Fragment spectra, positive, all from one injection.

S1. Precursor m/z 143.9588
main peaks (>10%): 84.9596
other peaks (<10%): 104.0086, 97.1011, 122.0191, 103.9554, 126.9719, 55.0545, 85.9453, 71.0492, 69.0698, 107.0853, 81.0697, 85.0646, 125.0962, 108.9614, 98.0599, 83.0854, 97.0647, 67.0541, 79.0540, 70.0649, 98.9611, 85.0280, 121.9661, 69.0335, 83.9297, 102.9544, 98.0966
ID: No annotation. It comes off at 6.2 min.

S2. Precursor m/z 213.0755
main peaks (>10%): 84.9596, 140.0466 [C7H8O3+•], 154.9671, 195.0912, 163.0384 [C9H7O3+ (loss of CH6O2)], 155.0700 [C8H11O3+ (loss of C2H2O2)], 107.0493 [C7H7O+ (loss of C3H6O4)], 81.0335 [C5H5O+ (loss of C5H8O4)], 167.0700 [C9H11O3+ (loss of CH2O2)], 135.0438 [C8H7O2+ (loss of C2H6O3)], 95.0854 [C7H11+ (loss of C3H2O5)], 125.9857, 131.9507, 113.9636, 126.9724, 131.9297, 125.0596 [C7H9O2+ (loss of C3H4O3)], 151.0388 [C8H7O3+ (loss of C2H6O2)], 113.9403, 177.0545 [C10H9O3+ (loss of 2 H2O)], 77.0383 [C6H5+ (loss of C4H8O5)], 139.0025, 125.9636, 79.0541 [C6H7+ (loss of C4H6O5)], 149.0595 [C9H9O2+ (loss of CH2O2 + H2O)], 172.9769, 111.0802 [C7H11O+ (loss of C3H2O4)], 95.0490 [C6H7O+ (loss of C4H6O4)]
ID: Likely formula C10H12O5 ([M+H]+, ion C10H13O5+). It comes off at 6.2 min.
Chance of each structure for C10H12O5 [M+H]+: Danielone, COc1cc(C(=O)CO)cc(OC)c1O: 0.10; something else: 0.90

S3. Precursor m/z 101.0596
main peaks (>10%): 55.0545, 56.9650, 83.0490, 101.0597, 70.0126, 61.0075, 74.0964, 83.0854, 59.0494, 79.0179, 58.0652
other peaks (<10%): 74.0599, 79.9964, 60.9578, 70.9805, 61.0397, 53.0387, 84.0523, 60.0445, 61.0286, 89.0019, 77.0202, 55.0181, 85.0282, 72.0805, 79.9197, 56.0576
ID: Likely formula C5H8O2 ([M+H]+, ion C5H9O2+). It comes off at 6.3 min.

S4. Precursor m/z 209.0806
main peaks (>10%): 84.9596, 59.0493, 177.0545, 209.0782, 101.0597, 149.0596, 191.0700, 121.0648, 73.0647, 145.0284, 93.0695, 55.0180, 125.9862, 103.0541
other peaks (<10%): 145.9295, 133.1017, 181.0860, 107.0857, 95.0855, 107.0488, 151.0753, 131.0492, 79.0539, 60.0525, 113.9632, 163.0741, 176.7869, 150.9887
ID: Neutral losses: H2O to 191.0700, CH4O to 177.0545, C2H4O2 to 149.0596. By mass alone: 133.1017 C10H13+, 121.0648 C8H9O+, 107.0857 C8H11+, 103.0541 C8H7+, 101.0597 C5H9O2+, 95.0855 C7H11+, 93.0695 C7H9+, 79.0539 C6H7+, 73.0647 C4H9O+, 59.0493 C3H7O+, 55.0180 C3H3O+. It comes off at 6.3 min.

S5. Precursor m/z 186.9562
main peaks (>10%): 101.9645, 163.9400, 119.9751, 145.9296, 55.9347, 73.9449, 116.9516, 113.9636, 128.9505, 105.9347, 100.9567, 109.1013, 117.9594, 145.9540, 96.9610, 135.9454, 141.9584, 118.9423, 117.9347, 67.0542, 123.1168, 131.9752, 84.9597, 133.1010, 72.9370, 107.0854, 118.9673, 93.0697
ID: Likely inorganic or metal-containing ion. It comes off at 6.3 min.

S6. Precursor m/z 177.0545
main peaks (>10%): 149.0232 [C8H5O3+ (loss of C2H4)], 96.9609, 128.9506, 117.9347
other peaks (<10%): 118.0318, 113.9636, 135.9453, 75.0260, 114.9715, 55.9347, 107.9503, 150.0268, 70.9578, 158.9611, 89.9398, 141.9584, 159.0807, 78.9969, 159.9458, 120.0807, 97.9686, 106.9916, 72.9370, 131.0856, 92.0524, 88.9684, 121.1011, 177.0552 [C10H9O3+ precursor]
ID: [M+H-H2O]+ of C10H10O4; probably Monoethyl phthalate, CCOC(=O)c1ccccc1C(=O)O or a near isomer. It comes off at 6.3 min.
Chance of each structure for C10H10O4 [M+H-H2O]+: Monoethyl phthalate, CCOC(=O)c1ccccc1C(=O)O: 0.26; something else: 0.74

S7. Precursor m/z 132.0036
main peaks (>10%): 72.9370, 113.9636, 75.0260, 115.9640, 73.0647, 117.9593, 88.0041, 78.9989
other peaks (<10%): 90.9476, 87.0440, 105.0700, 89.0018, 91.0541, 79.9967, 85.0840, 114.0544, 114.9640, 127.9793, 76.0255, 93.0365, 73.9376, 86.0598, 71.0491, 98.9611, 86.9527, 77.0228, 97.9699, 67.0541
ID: Not annotated. It comes off at 6.3 min.

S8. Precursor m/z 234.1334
main peaks (>10%): 217.1067 [C10H17O5+ (loss of NH3)], 173.0806 [C8H13O4+ (loss of C2H7NO)], 155.0701 [C8H11O3+ (loss of C2H9NO2)], 189.0203, 111.0439 [C6H7O2+ (loss of C4H13NO3)], 163.0045, 207.0309, 100.1121, 199.0957 [C10H15O4+ (loss of H2O + NH3)]
other peaks (<10%): 113.9634, 101.0596 [C5H9O2+ (loss of C5H11NO3)], 218.1106, 144.9946, 117.9710, 192.9612, 217.1944, 75.0259, 116.9630, 72.9369, 83.0489 [C5H7O+ (loss of C5H13NO4)], 99.9605, 111.1166, 102.9474, 81.0333, 69.0698, 174.0840, 175.9761, 188.0234
ID: Tentatively Lactone G (AA-DEG), O=C1CCCCC(=O)OCCOCCO1 (C10H16O5, [M+NH4]+). It comes off at 6.3 min.
Chance of each structure for C10H16O5 [M+NH4]+: Lactone G (AA-DEG), O=C1CCCCC(=O)OCCOCCO1: 0.53; something else: 0.47

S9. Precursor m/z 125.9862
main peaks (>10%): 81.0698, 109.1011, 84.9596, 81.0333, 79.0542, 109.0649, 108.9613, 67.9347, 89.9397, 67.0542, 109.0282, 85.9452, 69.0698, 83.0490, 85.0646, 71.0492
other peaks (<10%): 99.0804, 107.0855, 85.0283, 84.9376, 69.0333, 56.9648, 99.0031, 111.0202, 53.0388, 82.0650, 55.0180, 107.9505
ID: No confident match or formula. It comes off at 6.3 min.

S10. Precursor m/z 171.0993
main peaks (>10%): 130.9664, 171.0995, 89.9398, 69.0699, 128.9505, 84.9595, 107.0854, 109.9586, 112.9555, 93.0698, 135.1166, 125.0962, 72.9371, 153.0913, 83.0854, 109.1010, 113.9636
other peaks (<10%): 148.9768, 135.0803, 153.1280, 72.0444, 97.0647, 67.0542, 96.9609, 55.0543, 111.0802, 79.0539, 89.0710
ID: The ion is C7H16NaO3+. This ion alone may not settle the call. Some main peaks are unassigned, so the spectrum may be mixed. It comes off at 6.3 min.

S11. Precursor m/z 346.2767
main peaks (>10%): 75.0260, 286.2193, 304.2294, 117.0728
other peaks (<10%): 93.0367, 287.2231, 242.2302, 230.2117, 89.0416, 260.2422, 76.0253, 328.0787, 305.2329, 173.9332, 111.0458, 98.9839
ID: Neutral losses: C3H6 to 304.2294. Candidate ion formulas, none certain: C19H40NO2S+, score 0.74. Top candidate: [M+H]+ of C19H39NO2S. Under C19H40NO2S+: peaks explained: 304.2294 C16H34NO2S+, 286.2193 C16H32NOS+, 117.0728 C6H13S+, 93.0367 C3H9OS+, 75.0260 C3H7S+. It comes off at 6.3 min.

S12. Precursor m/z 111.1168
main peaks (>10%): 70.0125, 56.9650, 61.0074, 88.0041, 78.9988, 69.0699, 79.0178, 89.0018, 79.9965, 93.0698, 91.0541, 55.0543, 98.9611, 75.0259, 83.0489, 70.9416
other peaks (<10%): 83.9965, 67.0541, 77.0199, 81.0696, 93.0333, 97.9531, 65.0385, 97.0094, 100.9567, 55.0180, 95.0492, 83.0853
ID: Ion formula probably C8H15+. May be an in-source fragment. Some main peaks are unassigned, so the spectrum may be mixed. It comes off at 6.3 min.

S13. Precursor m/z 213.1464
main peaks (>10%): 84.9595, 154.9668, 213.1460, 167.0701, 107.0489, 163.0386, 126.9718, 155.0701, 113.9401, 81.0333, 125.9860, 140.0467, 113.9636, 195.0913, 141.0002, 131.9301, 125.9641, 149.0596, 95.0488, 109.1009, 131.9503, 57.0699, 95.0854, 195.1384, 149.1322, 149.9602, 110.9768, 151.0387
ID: Ion formula probably C10H22NaO3+. This ion alone may not settle the call. Some main peaks are unassigned, so the spectrum may be mixed. It comes off at 6.3 min.

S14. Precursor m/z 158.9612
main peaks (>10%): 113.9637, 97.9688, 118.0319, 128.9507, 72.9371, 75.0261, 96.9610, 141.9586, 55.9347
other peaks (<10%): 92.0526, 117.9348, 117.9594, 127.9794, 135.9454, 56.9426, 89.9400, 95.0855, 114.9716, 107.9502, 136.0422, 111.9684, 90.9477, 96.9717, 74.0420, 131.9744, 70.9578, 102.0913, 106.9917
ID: Likely inorganic or metal-containing ion. It comes off at 6.4 min.

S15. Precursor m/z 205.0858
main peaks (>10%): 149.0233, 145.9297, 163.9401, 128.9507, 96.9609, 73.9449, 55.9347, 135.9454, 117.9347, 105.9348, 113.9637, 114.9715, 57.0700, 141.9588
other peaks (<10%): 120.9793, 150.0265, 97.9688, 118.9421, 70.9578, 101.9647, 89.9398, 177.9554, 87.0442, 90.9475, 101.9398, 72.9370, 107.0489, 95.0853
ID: Tentatively Monobutyl phthalate, CCCCOC(=O)c1ccccc1C(=O)O (C12H14O4, [M+H-H2O]+). Some main peaks are unassigned, so the spectrum may be mixed. It comes off at 6.4 min.

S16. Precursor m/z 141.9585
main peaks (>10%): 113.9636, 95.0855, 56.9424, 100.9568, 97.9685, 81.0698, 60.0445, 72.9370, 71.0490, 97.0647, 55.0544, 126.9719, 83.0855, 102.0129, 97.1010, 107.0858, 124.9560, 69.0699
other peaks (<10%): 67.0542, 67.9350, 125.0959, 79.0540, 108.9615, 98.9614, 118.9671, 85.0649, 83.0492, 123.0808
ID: Probably not a sample metabolite as such: iron adduct ion, FeC3H4NO2+. It comes off at 6.4 min.

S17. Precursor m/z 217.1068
main peaks (>10%): 155.0701 [C8H11O3+ (loss of C2H6O2)], 173.0807 [C8H13O4+ (loss of C2H4O)], 217.1065 [C10H17O5+ precursor], 111.0440 [C6H7O2+ (loss of C4H10O3)], 83.0490 [C5H7O+ (loss of C5H10O4)], 69.0698 [C5H9+ (loss of C5H8O5)], 199.0963 [C10H15O4+ (loss of H2O)], 101.0597 [C5H9O2+ (loss of C5H8O3)]
other peaks (<10%): 111.1165 [C8H15+ (loss of C2H2O5)], 176.9839, 89.0596 [C4H9O2+ (loss of C6H8O3)], 156.0737, 157.9659, 55.0543 [C4H7+ (loss of C6H10O5)], 174.0843, 132.9943, 158.9735, 129.0695, 127.0753 [C7H11O2+ (loss of C3H6O3)], 96.9607, 128.9502, 85.0645, 129.0545, 114.9835, 72.9368, 181.0856, 129.9711, 99.9606
ID: Tentatively Lactone G (AA-DEG), O=C1CCCCC(=O)OCCOCCO1 (C10H16O5, [M+H]+). It comes off at 6.4 min.
Chance of each structure for C10H16O5 [M+H]+: Lactone G (AA-DEG), O=C1CCCCC(=O)OCCOCCO1: 0.61; something else: 0.39

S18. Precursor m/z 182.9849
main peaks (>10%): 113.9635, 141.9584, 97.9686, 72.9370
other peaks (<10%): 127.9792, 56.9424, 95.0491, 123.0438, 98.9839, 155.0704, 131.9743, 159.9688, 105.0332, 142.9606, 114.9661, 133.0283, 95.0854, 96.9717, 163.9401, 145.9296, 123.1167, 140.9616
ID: Likely inorganic or metal-containing ion. It comes off at 6.4 min.

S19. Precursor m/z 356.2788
main peaks (>10%): 161.0959 [C11H13O+ (loss of C9H25NO3)], 249.1846, 177.0908 [C11H13O2+ (loss of C9H25NO2)], 176.1192 [C12H16O+•], 118.0776 [C9H10+•]
other peaks (<10%): 250.1882, 160.1243, 175.1116, 73.0467, 249.1584, 159.1165, 135.0802, 159.0800, 293.8518, 79.9909, 186.8575
ID: Tentatively 1,4-bis(2-tert-butylperoxypropan-2-yl)benzene, CC(C)(C)OOC(C)(C)c1ccc(C(C)(C)OOC(C)(C)C)cc1 (C20H34O4, [M+NH4]+). It comes off at 6.4 min.
Chance of each structure for C20H34O4 [M+NH4]+: 1,4-bis(2-tert-butylperoxypropan-2-yl)benzene, CC(C)(C)OOC(C)(C)c1ccc(C(C)(C)OOC(C)(C)C)cc1: 0.57; something else: 0.43

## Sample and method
Listed for the study as a whole: Aspergillaceae sp., Meruliaceae sp.
MS platform: Q Exactive Plus
Preparation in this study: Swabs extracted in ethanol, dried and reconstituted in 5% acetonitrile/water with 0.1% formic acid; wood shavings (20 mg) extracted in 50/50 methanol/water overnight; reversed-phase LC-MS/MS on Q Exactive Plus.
Extract: 50/50 methanol/water
Material: unwetted wood shavings
Project: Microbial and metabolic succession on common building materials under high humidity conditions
Tags: metabolomics, built environment, wood
